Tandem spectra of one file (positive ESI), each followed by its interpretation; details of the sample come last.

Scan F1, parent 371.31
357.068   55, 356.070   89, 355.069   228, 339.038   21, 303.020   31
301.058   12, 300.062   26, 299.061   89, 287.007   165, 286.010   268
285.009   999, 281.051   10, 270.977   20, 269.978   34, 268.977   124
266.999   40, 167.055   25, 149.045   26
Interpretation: Likely siloxane background ion. Elutes at 753 s.

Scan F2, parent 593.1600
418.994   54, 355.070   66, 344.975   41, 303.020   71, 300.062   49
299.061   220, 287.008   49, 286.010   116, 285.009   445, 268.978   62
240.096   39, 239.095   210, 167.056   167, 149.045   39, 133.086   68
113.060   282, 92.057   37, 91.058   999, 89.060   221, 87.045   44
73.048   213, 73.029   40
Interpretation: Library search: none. No formula scored well. Fragments with one fitting formula: 133.086 C6H13O3+, 113.060 C6H9O2+, 89.060 C4H9O2+. Often a marker: 89.060 (polyethylene glycol unit); isomers are possible. Elutes at 754 s.

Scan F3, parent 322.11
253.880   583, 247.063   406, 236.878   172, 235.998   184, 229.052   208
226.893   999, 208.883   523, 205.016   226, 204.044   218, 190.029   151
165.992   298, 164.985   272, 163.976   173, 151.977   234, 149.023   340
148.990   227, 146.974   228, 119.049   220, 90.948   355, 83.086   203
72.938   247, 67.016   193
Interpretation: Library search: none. No formula scored well. Fragments with one fitting formula: 83.086 C6H11+. Elutes at 754 s.

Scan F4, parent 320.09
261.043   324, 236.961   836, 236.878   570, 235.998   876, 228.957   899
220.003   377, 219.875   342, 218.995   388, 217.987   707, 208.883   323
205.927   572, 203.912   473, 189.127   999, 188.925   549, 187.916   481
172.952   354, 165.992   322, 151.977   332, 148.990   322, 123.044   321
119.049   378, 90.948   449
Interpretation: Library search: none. No formula scored well. Fragments with one fitting formula: 123.044 C7H7O2+. Elutes at 755 s.

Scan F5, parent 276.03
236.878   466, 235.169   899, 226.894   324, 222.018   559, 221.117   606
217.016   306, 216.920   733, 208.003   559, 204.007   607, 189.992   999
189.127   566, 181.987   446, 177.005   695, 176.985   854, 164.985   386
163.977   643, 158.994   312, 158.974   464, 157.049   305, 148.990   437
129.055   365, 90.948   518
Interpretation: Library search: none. No formula scored well. Fragments with one fitting formula: 129.055 C6H9O3+. Elutes at 755 s.

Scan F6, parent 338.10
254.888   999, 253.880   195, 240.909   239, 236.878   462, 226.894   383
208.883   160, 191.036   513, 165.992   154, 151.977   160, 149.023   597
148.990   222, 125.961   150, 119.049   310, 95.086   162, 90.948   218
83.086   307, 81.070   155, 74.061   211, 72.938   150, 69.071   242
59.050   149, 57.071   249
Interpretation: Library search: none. No formula scored well. Fragments with one fitting formula: 95.086 C7H11+, 83.086 C6H11+, 81.070 C6H9+, 74.061 C3H8NO+, 69.071 C5H9+, 59.050 C3H7O+, 57.071 C4H9+. Elutes at 755 s.

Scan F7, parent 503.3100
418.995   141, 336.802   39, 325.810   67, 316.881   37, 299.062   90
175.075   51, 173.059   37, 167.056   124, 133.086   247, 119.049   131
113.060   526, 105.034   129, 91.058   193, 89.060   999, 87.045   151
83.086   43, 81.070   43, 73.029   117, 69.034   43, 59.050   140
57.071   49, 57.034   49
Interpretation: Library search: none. No formula scored well. Fragments with one fitting formula: 113.060 C6H9O2+, 89.060 C4H9O2+, 87.045 C4H7O2+, 73.029 C3H5O2+, 59.050 C3H7O+. Often a marker: 89.060 (polyethylene glycol unit); isomers are possible. Elutes at 756 s.

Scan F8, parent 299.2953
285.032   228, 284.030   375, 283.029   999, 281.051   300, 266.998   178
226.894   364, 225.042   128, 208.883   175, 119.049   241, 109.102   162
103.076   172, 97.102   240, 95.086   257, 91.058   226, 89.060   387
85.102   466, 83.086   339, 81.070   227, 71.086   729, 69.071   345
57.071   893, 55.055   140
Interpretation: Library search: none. No formula scored well. Fragments with one fitting formula: 103.076 C5H11O2+, 97.102 C7H13+, 95.086 C7H11+, 89.060 C4H9O2+, 85.102 C6H13+, 83.086 C6H11+, 81.070 C6H9+, 71.086 C5H11+, 69.071 C5H9+. Often a marker: 89.060 (polyethylene glycol unit); isomers are possible. Elutes at 757 s.

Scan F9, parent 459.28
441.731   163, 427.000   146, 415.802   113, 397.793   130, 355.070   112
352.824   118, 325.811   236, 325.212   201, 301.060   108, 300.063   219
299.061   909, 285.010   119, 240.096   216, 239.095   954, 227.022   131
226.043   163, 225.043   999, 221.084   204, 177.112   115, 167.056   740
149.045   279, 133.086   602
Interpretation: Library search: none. No formula scored well. Fragments with one fitting formula: 133.086 C6H13O3+. Often a marker: 133.086 (polyethylene glycol unit); isomers are possible. Elutes at 758 s.

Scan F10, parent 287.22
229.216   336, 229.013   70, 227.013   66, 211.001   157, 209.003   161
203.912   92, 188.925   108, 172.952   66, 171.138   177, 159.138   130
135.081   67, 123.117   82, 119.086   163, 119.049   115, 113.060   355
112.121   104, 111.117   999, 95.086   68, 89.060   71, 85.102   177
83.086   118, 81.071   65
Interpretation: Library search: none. No formula scored well. Fragments with one fitting formula: 123.117 C9H15+, 85.102 C6H13+, 83.086 C6H11+, 81.071 C6H9+. Elutes at 758 s.

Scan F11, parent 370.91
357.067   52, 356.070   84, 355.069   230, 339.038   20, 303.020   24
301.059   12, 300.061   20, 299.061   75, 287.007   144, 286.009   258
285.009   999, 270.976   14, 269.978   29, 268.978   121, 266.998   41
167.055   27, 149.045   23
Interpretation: Likely siloxane background ion. Elutes at 758 s.

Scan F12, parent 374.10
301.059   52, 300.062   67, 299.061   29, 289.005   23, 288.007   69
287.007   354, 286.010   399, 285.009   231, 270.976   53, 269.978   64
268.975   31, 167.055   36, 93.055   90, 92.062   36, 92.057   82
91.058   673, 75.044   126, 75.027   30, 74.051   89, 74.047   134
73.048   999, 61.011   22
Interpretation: Likely metal adduct ion. Elutes at 759 s.

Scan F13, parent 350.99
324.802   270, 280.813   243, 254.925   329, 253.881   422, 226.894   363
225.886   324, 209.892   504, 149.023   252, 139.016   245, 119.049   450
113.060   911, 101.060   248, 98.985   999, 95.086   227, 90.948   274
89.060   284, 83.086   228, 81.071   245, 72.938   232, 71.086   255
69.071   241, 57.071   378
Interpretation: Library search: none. No formula scored well. Fragments with one fitting formula: 113.060 C6H9O2+, 101.060 C5H9O2+, 95.086 C7H11+, 89.060 C4H9O2+, 83.086 C6H11+, 81.071 C6H9+, 71.086 C5H11+, 69.071 C5H9+, 57.071 C4H9+. Often a marker: 89.060 (polyethylene glycol unit); isomers are possible. Elutes at 759 s.

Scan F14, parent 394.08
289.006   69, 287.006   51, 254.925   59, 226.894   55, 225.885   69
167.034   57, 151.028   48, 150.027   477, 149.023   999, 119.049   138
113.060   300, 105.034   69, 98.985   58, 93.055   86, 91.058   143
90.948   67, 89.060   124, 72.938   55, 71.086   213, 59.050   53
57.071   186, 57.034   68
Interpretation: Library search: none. No formula scored well. Fragments with one fitting formula: 113.060 C6H9O2+, 93.055 C3H9O3+, 89.060 C4H9O2+, 71.086 C5H11+, 59.050 C3H7O+. Elutes at 759 s.

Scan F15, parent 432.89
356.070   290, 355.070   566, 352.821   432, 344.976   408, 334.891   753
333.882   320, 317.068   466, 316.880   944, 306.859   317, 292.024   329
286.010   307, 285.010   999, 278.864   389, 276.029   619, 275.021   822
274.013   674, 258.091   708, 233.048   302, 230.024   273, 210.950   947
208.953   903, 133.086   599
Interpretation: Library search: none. No formula scored well. Fragments with one fitting formula: 133.086 C6H13O3+. Often a marker: 133.086 (polyethylene glycol unit); isomers are possible. Elutes at 760 s.

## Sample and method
Source: Theonella swinhoei
Mass spectrometer: Q Exactive
Preparation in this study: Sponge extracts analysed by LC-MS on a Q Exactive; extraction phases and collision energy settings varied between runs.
Dataset: Theonella swinhoei (white chemotype)
Repository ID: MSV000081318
